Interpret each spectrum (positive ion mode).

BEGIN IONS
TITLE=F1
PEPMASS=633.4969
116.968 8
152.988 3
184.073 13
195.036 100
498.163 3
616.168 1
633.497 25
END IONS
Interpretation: Ion C34H70N2O6P+, likely [M+H]+ of C34H69N2O6P; structure open. A better scan would help confirm this. RT 4.0 min.
Assigned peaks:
- 633.497 = C34H70N2O6P+ precursor
- 184.073 = C5H15NO4P+

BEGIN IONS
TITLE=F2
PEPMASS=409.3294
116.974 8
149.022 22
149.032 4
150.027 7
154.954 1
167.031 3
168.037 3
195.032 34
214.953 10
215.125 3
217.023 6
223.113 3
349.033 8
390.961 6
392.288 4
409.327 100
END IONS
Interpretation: Best ion formula, uncertain: C23H46NaO4+. Another ion of the same compound would help confirm this. RT 4.1 min.

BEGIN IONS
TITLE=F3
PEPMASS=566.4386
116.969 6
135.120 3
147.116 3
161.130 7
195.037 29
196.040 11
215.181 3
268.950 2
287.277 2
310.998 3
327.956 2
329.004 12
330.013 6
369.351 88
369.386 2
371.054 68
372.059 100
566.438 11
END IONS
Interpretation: Best ion formula, uncertain: C33H60NO6+. A better scan would help confirm this. Much of the strong signal is not assigned to this ion. RT 4.2 min.

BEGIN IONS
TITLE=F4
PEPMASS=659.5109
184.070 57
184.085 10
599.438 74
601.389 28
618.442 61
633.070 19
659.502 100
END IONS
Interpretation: Best ion formula, uncertain: C36H72N2O6P+. RT 4.2 min.

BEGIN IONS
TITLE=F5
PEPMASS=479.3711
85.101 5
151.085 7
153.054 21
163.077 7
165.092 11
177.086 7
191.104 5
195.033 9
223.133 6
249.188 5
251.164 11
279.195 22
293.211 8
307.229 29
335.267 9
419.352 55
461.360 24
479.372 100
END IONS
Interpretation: Ion C29H51O5+, likely [M+H]+ of C29H50O5; structure open. RT 4.2 min.
Assigned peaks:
- 479.372 = C29H51O5+ precursor
- 419.352 = C27H47O3+ (C2H4O2 lost)
- 307.229 = C19H31O3+
- 293.211 = C18H29O3+
- 279.195 = C17H27O3+
- 251.164 = C15H23O3+
- 223.133 = C13H19O3+
- 165.092 = C10H13O2+
- 153.054 = C8H9O3+
- 85.101 = C6H13+

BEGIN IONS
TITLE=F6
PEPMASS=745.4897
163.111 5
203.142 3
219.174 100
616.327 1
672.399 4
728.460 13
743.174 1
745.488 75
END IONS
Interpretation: [M+NH4]+ of C44H61N3O6; best candidate, uncertain: CC(C)(C)c1cc(Cn2c(=O)n(Cc3cc(C(C)(C)C)c(O)c(C(C)(C)C)c3)c(=O)n(Cc3cc(C(C)(C)C)c(O)c(C(C)(C)C)c3)c2=O)ccc1O. RT 4.2 min.
Chance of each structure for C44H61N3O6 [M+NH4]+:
- CC(C)(C)c1cc(Cn2c(=O)n(Cc3cc(C(C)(C)C)c(O)c(C(C)(C)C)c3)c(=O)n(Cc3cc(C(C)(C)C)c(O)c(C(C)(C)C)c3)c2=O)ccc1O: 67%
- other: 33%
Assigned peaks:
- 745.488 = C44H65N4O6+ precursor
- 672.399 = C40H54N3O6+ (C4H11N lost)
- 219.174 = C15H23O+
- 163.111 = C11H15O+

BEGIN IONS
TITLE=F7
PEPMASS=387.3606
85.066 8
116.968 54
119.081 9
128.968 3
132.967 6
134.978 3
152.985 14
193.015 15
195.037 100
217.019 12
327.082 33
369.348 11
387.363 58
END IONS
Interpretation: Best ion formula, uncertain: C27H47O+. A better scan would help confirm this. Much of the strong signal is not assigned to this ion. RT 4.2 min.

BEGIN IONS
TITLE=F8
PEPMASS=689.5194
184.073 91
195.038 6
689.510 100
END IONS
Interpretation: Tentatively the lipid SM 32:2;O3 (C37H73N2O7P, [M+H]+). A better scan would help confirm this. RT 4.2 min.
Assigned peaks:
- 184.073 = C5H15NO4P+

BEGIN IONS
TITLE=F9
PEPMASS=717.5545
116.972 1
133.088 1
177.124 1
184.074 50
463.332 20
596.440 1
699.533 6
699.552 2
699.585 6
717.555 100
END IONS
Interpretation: Ion C39H78N2O7P+, likely [M+H]+ of C39H77N2O7P; structure open. Class: Sphingolipids. A better scan would help confirm this. RT 4.3 min.
Assigned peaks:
- 717.555 = C39H78N2O7P+ precursor
- 463.332 = C23H48N2O5P+
- 184.074 = C5H15NO4P+

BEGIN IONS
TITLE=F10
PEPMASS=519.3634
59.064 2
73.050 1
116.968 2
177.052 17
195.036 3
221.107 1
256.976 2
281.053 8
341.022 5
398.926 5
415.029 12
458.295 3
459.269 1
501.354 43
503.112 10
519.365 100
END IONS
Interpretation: Best ion formula, uncertain: C29H52NaO6+. A better scan would help confirm this. RT 4.3 min.
Chance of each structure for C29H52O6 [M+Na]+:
- CCCCCCCCCCCCCCCCC(O)CC1CC(O)CC2(CC3OC(=O)CCC3O2)O1 (in silico): 11%
- other: 89%
Assigned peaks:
- 519.365 = C29H52NaO6+ precursor
- 501.354 = C29H50NaO5+ (H2O lost)
- 177.052 = C8H10NaO3+

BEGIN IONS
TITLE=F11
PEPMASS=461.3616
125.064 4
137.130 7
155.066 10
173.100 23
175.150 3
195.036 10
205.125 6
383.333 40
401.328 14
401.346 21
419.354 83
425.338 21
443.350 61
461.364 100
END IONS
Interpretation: Ion formula C29H49O4+; adduct and structure open. A better scan would help confirm this. RT 4.4 min.

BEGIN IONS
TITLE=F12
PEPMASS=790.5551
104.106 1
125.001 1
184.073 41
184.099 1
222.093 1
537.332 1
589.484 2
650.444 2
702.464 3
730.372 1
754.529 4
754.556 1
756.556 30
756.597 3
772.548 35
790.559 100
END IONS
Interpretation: Best ion formula, uncertain: C42H81NO10P+. RT 4.4 min.
Assigned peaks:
- 790.559 = C42H81NO10P+ precursor
- 772.548 = C42H79NO9P+ (H2O lost)
- 650.444 = C33H65NO9P+
- 589.484 = C37H65O5+
- 184.073 = C5H15NO4P+

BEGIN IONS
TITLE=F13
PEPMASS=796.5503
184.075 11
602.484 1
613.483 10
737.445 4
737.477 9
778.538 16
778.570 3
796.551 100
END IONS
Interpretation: Tentatively the lipid PC 34:2;O (C42H80NO9P, [M+Na]+). Another ion of the same compound would help confirm this. RT 4.4 min.
Assigned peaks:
- 796.551 = C42H80NNaO9P+ precursor
- 778.538 = C42H78NNaO8P+ (H2O lost)
- 737.477 = C39H71NaO9P+ (C3H9N lost)

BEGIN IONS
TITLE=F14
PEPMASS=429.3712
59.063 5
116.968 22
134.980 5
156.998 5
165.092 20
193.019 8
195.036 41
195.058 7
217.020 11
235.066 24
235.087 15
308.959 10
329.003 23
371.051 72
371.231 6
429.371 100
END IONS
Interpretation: Ion formula C29H49O2+; adduct and structure open. A better scan would help confirm this. Much of the strong signal is not assigned to this ion. RT 4.4 min.

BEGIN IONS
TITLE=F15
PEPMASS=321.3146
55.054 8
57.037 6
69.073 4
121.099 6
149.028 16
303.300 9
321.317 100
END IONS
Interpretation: Best ion formula, uncertain: C22H41O+. RT 4.5 min.

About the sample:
Organism or sample type: Homo sapiens
Method: QTOF positive mode
Material: plasma
Data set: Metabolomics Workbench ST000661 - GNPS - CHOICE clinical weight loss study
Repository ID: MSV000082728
